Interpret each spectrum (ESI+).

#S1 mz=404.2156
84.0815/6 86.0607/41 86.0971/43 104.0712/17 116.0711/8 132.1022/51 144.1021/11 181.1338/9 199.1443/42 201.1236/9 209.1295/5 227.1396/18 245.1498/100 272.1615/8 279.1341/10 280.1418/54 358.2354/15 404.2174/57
Low-mass fragments fit 144.1021 C7H14NO2+, 132.1022 C6H14NO2+, 116.0711 C5H10NO2+, 104.0712 C4H10NO2+, 86.0971 C5H12N+, 86.0607 C4H8NO+, 84.0815 C5H10N+. Commonly read as 86.0971 (leucine or isoleucine immonium), though other structures fit. Retention time: 4.4 min.

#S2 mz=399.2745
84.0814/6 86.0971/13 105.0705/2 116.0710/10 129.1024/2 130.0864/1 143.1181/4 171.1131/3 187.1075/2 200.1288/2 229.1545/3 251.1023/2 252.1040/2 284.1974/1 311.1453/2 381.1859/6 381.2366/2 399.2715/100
Low-mass fragments fit 171.1131 C8H15N2O2+, 143.1181 C7H15N2O+, 130.0864 C6H12NO2+, 129.1024 C6H13N2O+, 116.0710 C5H10NO2+, 105.0705 C8H9+, 86.0971 C5H12N+, 84.0814 C5H10N+. Commonly read as 86.0971 (leucine or isoleucine immonium), 84.0814 (lysine or pipecolate immonium), though other structures fit. Retention time: 4.2 min.

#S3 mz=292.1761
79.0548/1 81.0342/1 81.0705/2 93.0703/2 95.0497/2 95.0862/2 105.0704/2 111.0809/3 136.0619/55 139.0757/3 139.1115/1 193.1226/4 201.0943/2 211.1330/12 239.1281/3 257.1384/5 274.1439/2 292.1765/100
Low-mass fragments fit 136.0619 C5H6N5+, 111.0809 C7H11O+. Commonly read as 136.0619 (protonated adenine), though other structures fit. Retention time: 4.6 min.

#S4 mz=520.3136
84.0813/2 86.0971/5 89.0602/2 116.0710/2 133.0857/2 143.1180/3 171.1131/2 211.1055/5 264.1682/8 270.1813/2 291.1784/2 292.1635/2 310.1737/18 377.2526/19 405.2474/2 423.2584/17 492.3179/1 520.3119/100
Tentative composition C24H43N5NaO6+. This ion alone may not settle the call. Retention time: 4.6 min.
Annotated peaks: 84.0813: C5H10N+; 86.0971: C5H12N+; 116.0710: C5H10NO2+; 143.1180: C7H15N2O+; 171.1131: C8H15N2O2+; 211.1055: C8H16N2NaO3+; 270.1813: C13H24N3O3+; 291.1784: C13H24N4NaO2+; 377.2526: C18H34N4NaO3+; 405.2474: C19H34N4NaO4+; 423.2584: C19H36N4NaO5+ loss of C5H7NO; 492.3179: C23H43N5NaO5+ loss of CO; 520.3119: precursor

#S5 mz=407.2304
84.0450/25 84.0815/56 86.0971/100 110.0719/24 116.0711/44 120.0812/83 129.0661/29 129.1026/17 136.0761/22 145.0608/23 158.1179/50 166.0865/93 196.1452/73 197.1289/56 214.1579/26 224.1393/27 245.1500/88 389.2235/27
Low-mass fragments fit 158.1179 C8H16NO2+, 145.0608 C5H9N2O3+, 136.0761 C8H10NO+, 129.1026 C6H13N2O+, 129.0661 C5H9N2O2+, 120.0812 C8H10N+, 116.0711 C5H10NO2+, 86.0971 C5H12N+, 84.0815 C5H10N+, 84.0450 C4H6NO+. Commonly read as 136.0761 (tyrosine immonium), 120.0812 (phenylalanine immonium), 86.0971 (leucine or isoleucine immonium), though other structures fit. Ranked ion formulas (unconfirmed): C20H31N4O5+, score 0.11. Retention time: 3.9 min.

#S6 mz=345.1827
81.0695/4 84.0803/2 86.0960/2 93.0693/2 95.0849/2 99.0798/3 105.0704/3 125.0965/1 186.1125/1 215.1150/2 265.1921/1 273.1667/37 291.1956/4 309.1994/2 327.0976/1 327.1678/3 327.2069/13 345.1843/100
Low-mass fragments fit 105.0704 C8H9+, 86.0960 C5H12N+, 81.0695 C6H9+. Retention time: 4.7 min.

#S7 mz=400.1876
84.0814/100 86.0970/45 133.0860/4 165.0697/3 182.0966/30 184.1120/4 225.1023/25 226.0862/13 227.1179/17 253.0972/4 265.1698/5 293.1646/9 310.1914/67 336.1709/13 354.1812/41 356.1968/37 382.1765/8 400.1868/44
Tentative composition C21H26N3O5+. Retention time: 4.6 min.
Annotated peaks: 84.0814: C5H10N+; 86.0970: C5H12N+; 182.0966: C13H12N+; 184.1120: C13H14N+; 225.1023: C14H13N2O+; 226.0862: C14H12NO2+; 227.1179: C14H15N2O+; 253.0972: C15H13N2O2+; 265.1698: C18H21N2+; 293.1646: C19H21N2O+; 310.1914: C19H24N3O+ loss of C2H2O4; 336.1709: C20H22N3O2+ loss of CH2O2 + H2O; 354.1812: C20H24N3O3+ loss of CH2O2; 356.1968: C20H26N3O3+ loss of CO2; 382.1765: C21H24N3O4+ loss of H2O; 400.1868: precursor

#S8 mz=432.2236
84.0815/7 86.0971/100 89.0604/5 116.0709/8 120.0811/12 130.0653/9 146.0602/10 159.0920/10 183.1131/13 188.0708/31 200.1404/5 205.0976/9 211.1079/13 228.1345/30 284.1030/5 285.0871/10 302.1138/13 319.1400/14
Tentative composition C20H34NO9+. This spectrum alone may not be enough to confirm it. Retention time: 4.1 min.
Annotated peaks: 89.0604: C4H9O2+; 188.0708: C11H10NO2+; 319.1400: C14H23O8+

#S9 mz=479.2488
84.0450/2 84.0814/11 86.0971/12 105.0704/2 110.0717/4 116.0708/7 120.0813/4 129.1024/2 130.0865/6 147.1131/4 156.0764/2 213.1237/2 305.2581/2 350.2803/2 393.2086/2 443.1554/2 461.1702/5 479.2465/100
Low-mass fragments fit 156.0764 C6H10N3O2+, 147.1131 C6H15N2O2+, 130.0865 C6H12NO2+, 129.1024 C6H13N2O+, 120.0813 C8H10N+, 116.0708 C5H10NO2+, 105.0704 C8H9+, 86.0971 C5H12N+, 84.0814 C5H10N+, 84.0450 C4H6NO+. Commonly read as 120.0813 (phenylalanine immonium), 86.0971 (leucine or isoleucine immonium), 84.0814 (lysine or pipecolate immonium), though other structures fit. Retention time: 4.1 min.

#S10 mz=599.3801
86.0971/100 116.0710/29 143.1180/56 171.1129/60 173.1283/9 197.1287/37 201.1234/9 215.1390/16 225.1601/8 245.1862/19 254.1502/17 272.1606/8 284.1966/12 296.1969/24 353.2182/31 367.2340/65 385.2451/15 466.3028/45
Tentative composition C33H51N4O6+. Retention time: 4.2 min.
Annotated peaks: 86.0971: C5H12N+; 116.0710: C5H10NO2+; 143.1180: C7H15N2O+; 171.1129: C8H15N2O2+; 173.1283: C8H17N2O2+; 197.1287: C10H17N2O2+; 201.1234: C9H17N2O3+; 215.1390: C10H19N2O3+; 225.1601: C12H21N2O2+; 245.1862: C12H25N2O3+; 254.1502: C12H20N3O3+; 272.1606: C12H22N3O4+; 284.1966: C14H26N3O3+; 296.1969: C15H26N3O3+; 353.2182: C17H29N4O4+; 367.2340: C18H31N4O4+; 385.2451: C18H33N4O5+; 466.3028: C25H42N2O6+•

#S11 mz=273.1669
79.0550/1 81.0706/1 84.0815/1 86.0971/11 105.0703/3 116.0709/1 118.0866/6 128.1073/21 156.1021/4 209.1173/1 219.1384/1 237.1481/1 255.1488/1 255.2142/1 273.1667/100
Low-mass fragments fit 128.1073 C7H14NO+, 105.0703 C8H9+. Retention time: 4.0 min.

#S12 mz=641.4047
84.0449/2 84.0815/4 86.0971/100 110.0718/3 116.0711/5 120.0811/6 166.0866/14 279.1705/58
Low-mass fragments fit 120.0811 C8H10N+, 86.0971 C5H12N+. Commonly read as 86.0971 (leucine or isoleucine immonium), though other structures fit. Retention time: 4.4 min.

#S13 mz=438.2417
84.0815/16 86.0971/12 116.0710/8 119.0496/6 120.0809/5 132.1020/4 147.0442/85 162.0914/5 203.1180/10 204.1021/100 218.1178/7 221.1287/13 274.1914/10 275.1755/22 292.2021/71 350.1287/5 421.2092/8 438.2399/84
[M+H]+ of C25H31N3O4; best candidate, uncertain: Dicoumaroyl Spermidine, O=C(C=Cc1ccc(O)cc1)NCCCCNCCCNC(=O)C=Cc1ccc(O)cc1. Retention time: 4.2 min.
Annotated peaks: 84.0815: C5H10N+; 86.0971: C5H12N+; 116.0710: C5H10NO2+; 119.0496: C8H7O+; 120.0809: C8H10N+; 132.1020: C6H14NO2+; 147.0442: C9H7O2+; 162.0914: C10H12NO+; 203.1180: C12H15N2O+; 204.1021: C12H14NO2+; 218.1178: C13H16NO2+; 221.1287: C12H17N2O2+; 274.1914: C16H24N3O+; 275.1755: C16H23N2O2+; 292.2021: C16H26N3O2+; 438.2399: precursor
Candidates for C25H31N3O4 [M+H]+, with the chance of each: Dicoumaroyl Spermidine, O=C(C=Cc1ccc(O)cc1)NCCCCNCCCNC(=O)C=Cc1ccc(O)cc1, p=0.50; O=C1CC(c2ccc(O)cc2)NCCCN(C(=O)C=Cc2ccc(O)cc2)CCCCN1, p=0.09; O=C1CC(c2ccc(O)cc2)NCCCCN(C(=O)C=Cc2ccc(O)cc2)CCCN1 (in silico), p=0.03; something else, p=0.38

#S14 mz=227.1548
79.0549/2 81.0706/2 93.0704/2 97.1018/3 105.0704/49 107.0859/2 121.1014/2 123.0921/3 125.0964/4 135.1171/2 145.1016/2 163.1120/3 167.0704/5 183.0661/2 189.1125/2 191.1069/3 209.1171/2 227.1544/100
Ion C15H19N2+, likely [M+H]+ of C15H18N2; structure open. Retention time: 4.4 min.
Annotated peaks: 79.0549: C6H7+; 97.1018: C7H13+; 105.0704: C8H9+; 107.0859: C8H11+; 121.1014: C9H13+; 123.0921: C7H11N2+; 227.1544: precursor

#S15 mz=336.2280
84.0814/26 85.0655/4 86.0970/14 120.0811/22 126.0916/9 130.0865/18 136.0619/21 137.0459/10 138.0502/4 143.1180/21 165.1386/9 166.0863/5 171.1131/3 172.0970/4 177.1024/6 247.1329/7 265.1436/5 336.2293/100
Low-mass fragments fit 171.1131 C8H15N2O2+, 165.1386 C10H17N2+, 143.1180 C7H15N2O+, 136.0619 C5H6N5+, 130.0865 C6H12NO2+, 126.0916 C7H12NO+, 120.0811 C8H10N+, 86.0970 C5H12N+, 85.0655 C5H9O+, 84.0814 C5H10N+. Commonly read as 136.0619 (protonated adenine), 120.0811 (phenylalanine immonium), 86.0970 (leucine or isoleucine immonium), though other structures fit. Retention time: 4.1 min.

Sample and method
Sample origin: Mus musculus
MS platform: Q Exactive
Study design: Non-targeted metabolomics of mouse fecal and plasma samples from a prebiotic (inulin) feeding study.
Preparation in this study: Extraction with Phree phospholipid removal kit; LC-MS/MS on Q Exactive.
Material: feces
Treatment: inulin prebiotic
Extract: Phree phospholipid removal kit
Title: Plasma and Fecal Samples
MassIVE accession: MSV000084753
